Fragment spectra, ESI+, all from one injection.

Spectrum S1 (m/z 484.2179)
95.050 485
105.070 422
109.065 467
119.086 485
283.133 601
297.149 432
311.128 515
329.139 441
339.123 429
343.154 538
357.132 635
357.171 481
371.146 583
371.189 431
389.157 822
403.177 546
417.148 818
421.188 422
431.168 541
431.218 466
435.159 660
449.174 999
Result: Ion formula C23H34NO10+; adduct and structure open. tR 7.0 min.

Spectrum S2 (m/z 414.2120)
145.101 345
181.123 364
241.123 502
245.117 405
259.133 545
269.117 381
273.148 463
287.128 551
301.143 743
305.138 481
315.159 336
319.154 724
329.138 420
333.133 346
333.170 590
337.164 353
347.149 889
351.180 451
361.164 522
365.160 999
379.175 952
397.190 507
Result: C20H32NO8+; most likely C20H28O8 as [M+NH4]+. No structure assigned. tR 7.2 min.

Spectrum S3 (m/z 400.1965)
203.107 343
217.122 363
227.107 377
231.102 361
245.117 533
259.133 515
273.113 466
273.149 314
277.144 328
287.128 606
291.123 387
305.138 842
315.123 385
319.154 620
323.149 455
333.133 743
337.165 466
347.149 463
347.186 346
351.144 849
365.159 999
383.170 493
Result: C19H30NO8+; most likely C19H26O8 as [M+NH4]+. No structure assigned. tR 7.0 min.

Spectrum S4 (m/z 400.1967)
159.117 174 C12H15+
217.122 189 C14H17O2+ (C5H13NO6 lost)
227.107 220
245.117 273
259.133 271 C16H19O3+ (C3H11NO5 lost)
273.113 278 C16H17O4+ (C3H13NO4 lost)
287.129 318 C17H19O4+ (C2H11NO4 lost)
291.123 205 C16H19O5+ (C3H11NO3 lost)
302.284 999
305.139 500 C17H21O5+ (C2H9NO3 lost)
319.118 183 C17H19O6+ (C2H11NO2 lost)
319.155 282 C18H23O5+ (CH7NO3 lost)
323.149 227 C17H23O6+ (C2H7NO2 lost)
333.134 406 C18H21O6+ (CH9NO2 lost)
333.171 194
337.165 235
347.149 205
347.186 189
351.144 436 C18H23O7+ (CH7NO lost)
365.159 484
365.198 210
383.170 217
Result: C19H30NO8+; most likely C19H26O8 as [M+NH4]+. No structure assigned. tR 7.1 min.

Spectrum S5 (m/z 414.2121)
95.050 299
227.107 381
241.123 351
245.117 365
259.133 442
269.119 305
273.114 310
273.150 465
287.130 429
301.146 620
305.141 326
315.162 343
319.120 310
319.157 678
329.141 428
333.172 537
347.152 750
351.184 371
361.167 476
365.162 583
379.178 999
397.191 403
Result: C20H32NO8+; most likely C20H28O8 as [M+NH4]+. No structure assigned. tR 7.0 min.

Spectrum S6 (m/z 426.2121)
107.086 242 C8H11+
109.065 264 C7H9O+
253.123 260
257.118 245
271.134 366
285.149 406 C18H21O3+ (C3H11NO5 lost)
299.128 342 C18H19O4+ (C3H13NO4 lost)
303.160 256 C18H23O4+ (C3H9NO4 lost)
313.144 477 C19H21O4+ (C2H11NO4 lost)
317.139 328 C18H21O5+ (C3H11NO3 lost)
327.160 248 C20H23O4+ (CH9NO4 lost)
331.155 584 C19H23O5+ (C2H9NO3 lost)
341.139 319 C20H21O5+ (CH11NO3 lost)
345.171 454 C20H25O5+ (CH7NO3 lost)
349.165 287 C19H25O6+ (C2H7NO2 lost)
359.150 759 C20H23O6+ (CH9NO2 lost)
363.182 426 C20H27O6+ (CH5NO2 lost)
373.165 449
373.203 266
377.160 630 C20H25O7+ (CH7NO lost)
391.175 999
409.188 540 C21H29O8+ (NH3 lost)
Result: C21H32NO8+; most likely C21H28O8 as [M+NH4]+. No structure assigned. tR 7.2 min.

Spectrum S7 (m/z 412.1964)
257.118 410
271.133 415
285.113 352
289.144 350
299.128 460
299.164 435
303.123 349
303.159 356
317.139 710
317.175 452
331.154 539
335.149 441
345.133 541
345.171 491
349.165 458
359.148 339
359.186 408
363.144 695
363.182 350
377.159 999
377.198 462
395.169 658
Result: C20H30NO8+; most likely C20H26O8 as [M+NH4]+. No structure assigned. tR 7.1 min.

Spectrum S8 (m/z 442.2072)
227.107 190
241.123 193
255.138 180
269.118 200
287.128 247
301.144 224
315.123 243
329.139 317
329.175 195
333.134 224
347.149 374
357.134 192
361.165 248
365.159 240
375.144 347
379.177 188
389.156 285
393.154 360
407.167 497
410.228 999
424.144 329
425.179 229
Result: C21H32NO9+; most likely C21H28O9 as [M+NH4]+. No structure assigned. tR 6.9 min.

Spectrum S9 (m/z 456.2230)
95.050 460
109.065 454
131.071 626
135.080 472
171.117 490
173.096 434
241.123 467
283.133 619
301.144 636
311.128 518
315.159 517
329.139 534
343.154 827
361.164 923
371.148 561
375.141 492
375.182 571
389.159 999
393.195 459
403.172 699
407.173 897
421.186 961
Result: C22H34NO9+; most likely C22H30O9 as [M+NH4]+. No structure assigned. tR 7.2 min.

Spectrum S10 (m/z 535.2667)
75.045 286 C3H7O2+
79.055 92 C6H7+
81.071 539 C6H9+
85.065 188 C5H9O+
93.055 646 C3H9O3+
95.050 102 C6H7O+
99.081 981 C6H11O+
106.066 461 C7H8N+
117.091 319 C6H13O2+
132.045 820 C8H6NO+
145.123 82 C8H17O2+
150.055 109 C8H8NO2+
157.122 117 C9H17O2+
175.133 239 C9H19O3+
193.144 999 C9H21O4+
225.103 237 C14H13N2O+
269.092 109 C15H13N2O3+
309.124 114
325.117 101 C15H19NO7+•
343.128 286 C15H21NO8+•
459.214 126 C24H31N2O7+ (C3H8O2 lost)
517.260 106
Result: C27H39N2O9+; most likely C27H38N2O9 as [M+H]+. No structure assigned. tR 7.1 min.

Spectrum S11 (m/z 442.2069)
115.076 145 C6H11O2+
117.091 999 C6H13O2+
175.133 387 C9H19O3+
215.107 128 C14H15O2+
233.175 151
241.124 124 C16H17O2+
269.118 134
287.128 155
301.144 134 C18H21O4+ (C3H11NO5 lost)
315.123 172 C18H19O5+ (C3H13NO4 lost)
317.120 121
329.139 194 C19H21O5+ (C2H11NO4 lost)
347.149 244 C19H23O6+ (C2H9NO3 lost)
357.132 120
361.164 154
365.160 143 C19H25O7+ (C2H7NO2 lost)
375.144 237
389.202 120
393.152 262
407.165 255
425.179 133
425.310 133
Result: C21H32NO9+; most likely C21H28O9 as [M+NH4]+. No structure assigned. tR 7.1 min.

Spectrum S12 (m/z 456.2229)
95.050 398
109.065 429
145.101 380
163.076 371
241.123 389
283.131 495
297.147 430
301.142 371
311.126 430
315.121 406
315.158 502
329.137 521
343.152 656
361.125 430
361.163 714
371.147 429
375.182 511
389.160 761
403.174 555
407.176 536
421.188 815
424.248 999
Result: C22H34NO9+; most likely C22H30O9 as [M+NH4]+. No structure assigned. tR 7.0 min.

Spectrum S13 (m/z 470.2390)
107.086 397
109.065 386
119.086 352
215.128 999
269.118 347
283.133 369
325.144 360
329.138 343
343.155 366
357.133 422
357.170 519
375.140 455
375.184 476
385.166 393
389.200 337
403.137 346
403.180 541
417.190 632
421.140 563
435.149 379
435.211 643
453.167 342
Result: Best ion formula, uncertain: C23H36NO9+. tR 7.1 min.

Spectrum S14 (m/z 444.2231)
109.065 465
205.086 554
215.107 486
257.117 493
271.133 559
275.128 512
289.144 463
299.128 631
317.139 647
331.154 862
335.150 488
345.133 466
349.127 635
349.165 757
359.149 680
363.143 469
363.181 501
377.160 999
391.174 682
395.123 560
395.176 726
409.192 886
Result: C21H34NO9+; most likely C21H30O9 as [M+NH4]+. No structure assigned. tR 6.9 min.

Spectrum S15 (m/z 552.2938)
75.045 54 C3H7O2+
79.055 66 C6H7+
81.071 376 C6H9+
85.065 126 C5H9O+
93.055 91 C3H9O3+
99.081 712 C6H11O+
106.066 96 C7H8N+
113.060 54 C6H9O2+
117.091 264 C6H13O2+
132.045 349 C8H6NO+
145.122 78 C8H17O2+
150.055 453 C8H8NO2+
157.122 98 C9H17O2+
175.133 219 C9H19O3+
193.144 999 C9H21O4+
269.093 55 C15H13N2O3+
305.115 56 C15H17N2O5+
325.118 71
343.129 129
401.171 77
459.212 145
517.258 102 C27H37N2O8+ (H2O + NH3 lost)
Result: Best ion formula, uncertain: C27H42N3O9+. tR 7.3 min.

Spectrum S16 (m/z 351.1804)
93.070 525 C7H9+
107.086 667 C8H11+
121.065 999 C8H9O+
145.101 599
157.101 672 C12H13+ (C7H14O6 lost)
159.117 541 C12H15+ (C7H12O6 lost)
171.117 589 C13H15+ (C6H12O6 lost)
173.096 518 C12H13O+ (C7H14O5 lost)
185.096 530 C13H13O+ (C6H14O5 lost)
185.133 565 C14H17+ (C5H10O6 lost)
189.128 544 C13H17O+ (C6H10O5 lost)
199.112 581 C14H15O+ (C5H12O5 lost)
213.127 667 C15H17O+ (C4H10O5 lost)
231.101 569
231.137 556
245.153 539
259.133 681 C16H19O3+ (C3H8O3 lost)
273.148 775
287.164 593
315.159 529 C19H23O4+ (2 H2O lost)
333.170 985
351.180 909 C19H27O6+ precursor
Result: C19H27O6+; most likely C19H26O6 as [M+H]+. No structure assigned. tR 7.3 min.

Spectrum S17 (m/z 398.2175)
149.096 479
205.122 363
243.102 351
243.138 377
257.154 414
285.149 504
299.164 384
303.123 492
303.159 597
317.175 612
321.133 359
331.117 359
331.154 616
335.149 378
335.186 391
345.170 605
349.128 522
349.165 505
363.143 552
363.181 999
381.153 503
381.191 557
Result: C20H32NO7+; most likely C20H28O7 as [M+NH4]+. No structure assigned. tR 7.2 min.

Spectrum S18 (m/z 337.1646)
107.086 463 C8H11+
119.086 509 C9H11+
145.101 493
157.101 625 C12H13+ (C6H12O6 lost)
159.117 461 C12H15+ (C6H10O6 lost)
171.117 534 C13H15+ (C5H10O6 lost)
189.091 484 C12H13O2+ (C6H12O4 lost)
199.112 576 C14H15O+ (C4H10O5 lost)
213.127 513 C15H17O+ (C3H8O5 lost)
217.122 728 C14H17O2+ (C4H8O4 lost)
227.107 488 C15H15O2+ (C3H10O4 lost)
231.138 649
241.122 528 C16H17O2+ (C2H8O4 lost)
245.117 627 C15H17O3+ (C3H8O3 lost)
259.133 747
273.149 609 C17H21O3+ (CH2O2 + H2O lost)
277.144 485 C16H21O4+ (C2H4O2 lost)
287.128 486 C17H19O4+ (CH6O2 lost)
291.159 517 C17H23O4+ (CH2O2 lost)
301.144 455 C18H21O4+ (2 H2O lost)
319.154 781 C18H23O5+ (H2O lost)
337.164 999 C18H25O6+ precursor
Result: C18H25O6+; most likely C18H24O6 as [M+H]+. No structure assigned. tR 7.1 min.

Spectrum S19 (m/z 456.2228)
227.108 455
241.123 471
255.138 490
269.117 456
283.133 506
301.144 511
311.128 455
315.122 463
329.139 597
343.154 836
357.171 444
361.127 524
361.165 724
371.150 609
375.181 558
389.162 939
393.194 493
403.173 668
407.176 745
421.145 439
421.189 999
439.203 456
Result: C22H34NO9+; most likely C22H30O9 as [M+NH4]+. No structure assigned. tR 6.9 min.

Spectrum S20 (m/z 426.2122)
107.086 335 C8H11+
109.065 350 C7H9O+
225.128 329 C16H17O+
229.122 329 C15H17O2+ (C6H15NO6 lost)
243.138 369 C16H19O2+ (C5H13NO6 lost)
253.123 350
271.133 441
285.149 511 C18H21O3+ (C3H11NO5 lost)
299.128 481
303.159 406
313.143 583
317.139 392 C18H21O5+ (C3H11NO3 lost)
331.154 781
341.138 325
345.170 621
349.165 330 C19H25O6+ (C2H7NO2 lost)
359.149 710
363.180 479
373.163 480
377.160 751 C20H25O7+ (CH7NO lost)
391.174 999
409.188 643 C21H29O8+ (NH3 lost)
Result: Ion formula C21H32NO8+; adduct and structure open. tR 7.3 min.

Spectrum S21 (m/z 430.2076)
95.050 511 C6H7O+
119.086 510 C9H11+
147.080 509 C10H11O+
161.096 473 C11H13O+
175.076 530 C11H11O2+
193.087 515 C11H13O3+
215.107 494 C14H15O2+
243.102 558
257.117 618
275.128 675
285.113 480 C17H17O4+ (C3H15NO5 lost)
303.123 890 C17H19O5+ (C3H13NO4 lost)
317.139 637 C18H21O5+ (C2H11NO4 lost)
321.133 552
331.118 535
335.149 821
345.134 469
349.128 482
353.160 493
363.144 999
381.154 969
395.167 676
Result: C20H32NO9+; most likely C20H28O9 as [M+NH4]+. No structure assigned. tR 7.2 min.

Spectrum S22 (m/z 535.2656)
75.045 154 C3H7O2+
79.055 67 C6H7+
81.071 415 C6H9+
85.065 130 C5H9O+
93.055 257 C3H9O3+
99.081 813 C6H11O+
106.066 119 C7H8N+
117.091 321 C6H13O2+
132.045 768 C8H6NO+
145.122 71 C8H17O2+
150.055 92 C8H8NO2+
157.122 95 C9H17O2+
175.133 219 C9H19O3+
193.144 999 C9H21O4+
225.103 289 C14H13N2O+
269.092 236 C15H13N2O3+
309.123 135 C15H19NO6+•
343.128 162 C15H21NO8+•
367.165 57
401.172 81 C21H25N2O6+ (C6H14O3 lost)
459.212 81
517.258 113 C27H37N2O8+ (H2O lost)
Result: C27H39N2O9+; most likely C27H38N2O9 as [M+H]+. No structure assigned. tR 7.2 min.

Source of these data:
Source given for the study: environmental samples
Instrument: Q Exactive
Run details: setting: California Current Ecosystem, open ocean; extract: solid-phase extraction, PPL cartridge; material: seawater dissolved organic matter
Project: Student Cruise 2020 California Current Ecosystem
Keywords: DOM, Ocean, CCE
